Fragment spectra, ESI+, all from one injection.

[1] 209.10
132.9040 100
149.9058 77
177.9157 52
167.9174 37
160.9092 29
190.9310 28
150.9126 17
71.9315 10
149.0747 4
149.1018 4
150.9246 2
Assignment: Reads as inorganic or metal-containing ion. Elutes at 227 s.

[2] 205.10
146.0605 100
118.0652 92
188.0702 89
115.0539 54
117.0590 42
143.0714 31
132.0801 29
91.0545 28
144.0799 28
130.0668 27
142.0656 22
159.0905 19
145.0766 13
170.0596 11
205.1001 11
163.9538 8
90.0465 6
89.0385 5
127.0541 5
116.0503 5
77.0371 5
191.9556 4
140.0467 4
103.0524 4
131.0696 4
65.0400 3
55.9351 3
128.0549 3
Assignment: Fragments with one fitting formula: 115.0539 C9H7+, 91.0545 C7H7+, 89.0385 C7H5+. Often a marker: 91.0545 (benzyl or tropylium); isomers are possible. Elutes at 227 s.

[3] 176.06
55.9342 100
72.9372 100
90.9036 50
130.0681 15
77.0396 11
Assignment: Reads as inorganic or metal-containing ion. This scan alone may not settle the call. Elutes at 228 s.

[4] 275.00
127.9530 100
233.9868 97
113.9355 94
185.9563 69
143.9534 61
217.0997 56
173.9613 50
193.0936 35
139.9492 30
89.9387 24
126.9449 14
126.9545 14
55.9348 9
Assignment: Reads as inorganic or metal-containing ion. This scan alone may not settle the call. Elutes at 228 s.

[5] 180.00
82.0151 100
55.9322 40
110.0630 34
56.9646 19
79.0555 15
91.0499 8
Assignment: Reads as inorganic or metal-containing ion. This scan alone may not settle the call. Elutes at 227 s.

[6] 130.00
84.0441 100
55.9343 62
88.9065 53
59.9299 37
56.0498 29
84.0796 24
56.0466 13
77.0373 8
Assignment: Reads as inorganic or metal-containing ion. This scan alone may not settle the call. Elutes at 227 s.

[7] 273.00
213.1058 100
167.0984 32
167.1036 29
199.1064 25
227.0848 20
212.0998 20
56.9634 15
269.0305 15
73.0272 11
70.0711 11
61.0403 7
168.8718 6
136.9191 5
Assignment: Reads as inorganic or metal-containing ion. This scan alone may not settle the call. Elutes at 228 s.

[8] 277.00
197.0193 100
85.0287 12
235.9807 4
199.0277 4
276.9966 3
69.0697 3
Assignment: Reads as inorganic or metal-containing ion. This scan alone may not settle the call. Elutes at 227 s.

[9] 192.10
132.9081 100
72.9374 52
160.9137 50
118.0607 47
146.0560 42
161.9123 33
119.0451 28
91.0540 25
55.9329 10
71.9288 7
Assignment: Reads as inorganic or metal-containing ion. This scan alone may not settle the call. Elutes at 226 s.

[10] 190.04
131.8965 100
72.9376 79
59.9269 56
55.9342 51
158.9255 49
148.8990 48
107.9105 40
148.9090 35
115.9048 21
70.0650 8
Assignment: Reads as inorganic or metal-containing ion. This scan alone may not settle the call. Elutes at 228 s.

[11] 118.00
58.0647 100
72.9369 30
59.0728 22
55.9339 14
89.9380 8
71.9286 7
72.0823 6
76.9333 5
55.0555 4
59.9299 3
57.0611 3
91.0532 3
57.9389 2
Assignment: Reads as inorganic or metal-containing ion. Elutes at 227 s.

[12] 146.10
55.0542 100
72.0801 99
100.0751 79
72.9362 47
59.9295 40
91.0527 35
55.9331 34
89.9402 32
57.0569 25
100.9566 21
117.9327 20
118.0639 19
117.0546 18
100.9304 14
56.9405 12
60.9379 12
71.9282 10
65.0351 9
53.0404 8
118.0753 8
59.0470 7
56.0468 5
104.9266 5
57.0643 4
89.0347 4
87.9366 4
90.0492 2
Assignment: Reads as inorganic or metal-containing ion. This scan alone may not settle the call. Elutes at 226 s.

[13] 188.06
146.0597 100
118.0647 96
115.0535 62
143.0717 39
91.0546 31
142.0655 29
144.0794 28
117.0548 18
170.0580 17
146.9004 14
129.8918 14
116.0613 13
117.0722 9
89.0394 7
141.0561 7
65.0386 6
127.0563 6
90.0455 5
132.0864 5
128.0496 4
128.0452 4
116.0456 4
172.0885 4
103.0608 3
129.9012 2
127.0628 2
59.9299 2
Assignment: Reads as inorganic or metal-containing ion. This scan alone may not settle the call. Elutes at 228 s.

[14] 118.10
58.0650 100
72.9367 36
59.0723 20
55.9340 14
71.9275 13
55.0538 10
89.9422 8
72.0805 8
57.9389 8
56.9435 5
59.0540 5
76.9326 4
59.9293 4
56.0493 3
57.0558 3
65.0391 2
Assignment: Unassigned. Elutes at 226 s.

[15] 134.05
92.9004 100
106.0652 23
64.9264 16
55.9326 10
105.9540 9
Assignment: Reads as inorganic or metal-containing ion. This scan alone may not settle the call. Elutes at 229 s.

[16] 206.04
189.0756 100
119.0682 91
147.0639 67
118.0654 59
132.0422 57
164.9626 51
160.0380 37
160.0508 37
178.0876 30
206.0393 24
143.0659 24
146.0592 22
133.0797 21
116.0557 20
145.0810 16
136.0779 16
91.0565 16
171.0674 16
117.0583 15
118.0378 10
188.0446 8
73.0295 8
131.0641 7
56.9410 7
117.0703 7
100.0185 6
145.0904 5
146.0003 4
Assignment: Fragments with one fitting formula: 118.0654 C8H8N+. Elutes at 229 s.

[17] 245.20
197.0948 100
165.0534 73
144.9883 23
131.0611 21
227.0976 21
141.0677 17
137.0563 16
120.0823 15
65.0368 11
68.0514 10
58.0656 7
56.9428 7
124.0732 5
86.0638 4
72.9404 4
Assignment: Reads as inorganic or metal-containing ion. This scan alone may not settle the call. Elutes at 228 s.

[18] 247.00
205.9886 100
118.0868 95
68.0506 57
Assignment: Reads as inorganic or metal-containing ion. This scan alone may not settle the call. The spectrum may be mixed. Elutes at 228 s.

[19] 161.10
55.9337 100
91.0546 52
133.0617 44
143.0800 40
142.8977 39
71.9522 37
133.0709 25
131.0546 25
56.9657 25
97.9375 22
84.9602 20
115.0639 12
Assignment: Reads as inorganic or metal-containing ion. This scan alone may not settle the call. Elutes at 227 s.

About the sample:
Organism: Mus musculus
Mass spectrometer: ABI Sciex 5600 TripleTOF
Material: serum
Treatment: none (chow diet)
Genotype: wild type
Run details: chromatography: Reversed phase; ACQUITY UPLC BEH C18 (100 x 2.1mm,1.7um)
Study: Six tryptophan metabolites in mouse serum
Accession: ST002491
